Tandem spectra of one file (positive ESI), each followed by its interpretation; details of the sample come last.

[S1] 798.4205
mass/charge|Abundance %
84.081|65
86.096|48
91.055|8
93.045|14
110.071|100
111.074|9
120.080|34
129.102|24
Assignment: No confident formula. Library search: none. The spectrum may be mixed. Observed at 997 s. Energy setting: 50.

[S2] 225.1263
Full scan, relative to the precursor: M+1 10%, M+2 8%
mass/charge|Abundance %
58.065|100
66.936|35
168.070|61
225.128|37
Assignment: Ion formula C8H21N2O3S+; adduct and structure open. A better scan would help confirm this. Estimated probability 0.97. Observed at 996 s. Energy setting: 50.
Fragment ions: m/z 58.065 C3H8N+; m/z 168.070 C5H14NO3S+ (loss of C3H7N); m/z 225.128 C8H21N2O3S+ (precursor)
Candidates for C8H21N2O3S [M]+, with the chance of each: 3-aminopropyl-dimethyl-(3-sulfopropyl)azanium, C[N+](C)(CCCN)CCCS(=O)(=O)O (0.30); not listed (0.70)

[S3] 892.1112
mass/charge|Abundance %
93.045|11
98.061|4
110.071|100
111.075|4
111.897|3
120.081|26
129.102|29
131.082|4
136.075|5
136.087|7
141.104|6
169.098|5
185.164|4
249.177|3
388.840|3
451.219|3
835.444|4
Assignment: No confident formula. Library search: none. The spectrum may be mixed. Observed at 998 s. Energy setting: 50.

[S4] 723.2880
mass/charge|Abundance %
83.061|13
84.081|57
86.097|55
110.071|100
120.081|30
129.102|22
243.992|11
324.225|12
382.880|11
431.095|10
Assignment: No confident formula. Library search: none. The spectrum may be mixed. Observed at 997 s. Energy setting: 50.

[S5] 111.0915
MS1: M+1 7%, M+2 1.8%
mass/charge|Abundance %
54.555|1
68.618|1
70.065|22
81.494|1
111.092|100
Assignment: Ion formula C6H11N2+; adduct and structure open. A better scan would help confirm this. Estimated probability 0.97. Observed at 999 s. Energy setting: 50.
Fragment ions: m/z 70.065 C4H8N+ (loss of C2H3N); m/z 111.092 C6H11N2+ (precursor)

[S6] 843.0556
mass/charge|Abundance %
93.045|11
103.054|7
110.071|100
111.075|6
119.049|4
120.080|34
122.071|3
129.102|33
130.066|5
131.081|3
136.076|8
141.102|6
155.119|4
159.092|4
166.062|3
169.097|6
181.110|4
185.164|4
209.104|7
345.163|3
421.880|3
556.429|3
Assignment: No confident formula. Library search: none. The spectrum may be mixed. Observed at 998 s. Energy setting: 50.

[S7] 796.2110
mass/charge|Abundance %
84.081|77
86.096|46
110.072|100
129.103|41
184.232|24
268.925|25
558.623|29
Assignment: No confident formula. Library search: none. The spectrum may be mixed. Observed at 997 s. Energy setting: 50.

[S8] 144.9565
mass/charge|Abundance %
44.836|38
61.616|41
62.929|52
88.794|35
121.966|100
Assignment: Reads as inorganic or metal-containing ion. A better scan would help confirm this. Estimated probability 0.78. Observed at 997 s. Energy setting: 50.

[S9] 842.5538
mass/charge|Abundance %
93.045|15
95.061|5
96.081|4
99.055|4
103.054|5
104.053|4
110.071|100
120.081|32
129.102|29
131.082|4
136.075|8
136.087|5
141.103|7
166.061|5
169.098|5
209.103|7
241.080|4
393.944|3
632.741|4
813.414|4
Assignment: No confident formula. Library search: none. The spectrum may be mixed. Observed at 998 s. Energy setting: 50.

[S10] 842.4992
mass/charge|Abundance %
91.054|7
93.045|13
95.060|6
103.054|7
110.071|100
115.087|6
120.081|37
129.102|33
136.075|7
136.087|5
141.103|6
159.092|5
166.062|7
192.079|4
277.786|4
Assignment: No confident formula. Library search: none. The spectrum may be mixed. Observed at 999 s. Energy setting: 50.

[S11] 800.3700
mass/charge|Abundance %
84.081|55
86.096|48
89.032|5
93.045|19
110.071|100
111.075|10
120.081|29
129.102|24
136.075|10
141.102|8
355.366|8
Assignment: No confident formula. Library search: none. The spectrum may be mixed. Observed at 998 s. Energy setting: 50.

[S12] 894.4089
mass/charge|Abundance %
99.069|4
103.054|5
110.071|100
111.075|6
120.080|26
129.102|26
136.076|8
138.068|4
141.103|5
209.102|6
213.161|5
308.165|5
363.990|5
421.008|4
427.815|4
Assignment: No confident formula. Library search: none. The spectrum may be mixed. Observed at 996 s. Energy setting: 50.

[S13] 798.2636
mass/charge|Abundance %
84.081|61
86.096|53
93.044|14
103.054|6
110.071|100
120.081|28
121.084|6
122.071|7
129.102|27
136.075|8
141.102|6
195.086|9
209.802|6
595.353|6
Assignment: No confident formula. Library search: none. The spectrum may be mixed. Observed at 998 s. Energy setting: 50.

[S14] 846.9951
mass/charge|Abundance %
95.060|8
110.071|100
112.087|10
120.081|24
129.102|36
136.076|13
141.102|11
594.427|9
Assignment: No confident formula. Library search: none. The spectrum may be mixed. Observed at 998 s. Energy setting: 50.

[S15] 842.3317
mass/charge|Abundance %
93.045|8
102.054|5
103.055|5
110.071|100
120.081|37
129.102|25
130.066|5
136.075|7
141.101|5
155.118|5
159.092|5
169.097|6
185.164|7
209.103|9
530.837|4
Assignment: No confident formula. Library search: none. The spectrum may be mixed. Observed at 997 s. Energy setting: 50.

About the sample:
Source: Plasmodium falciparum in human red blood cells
MS platform: Thermo Orbitrap Exploris 240
This injection: strain: PfD7-GFP; health: infected; dose: 41 µM; time: 12 h; material: red blood cells; chromatography: HILIC; Atlantis Premier BEH Z-HILIC (100 x 2.1mm, 1.7um)
Project: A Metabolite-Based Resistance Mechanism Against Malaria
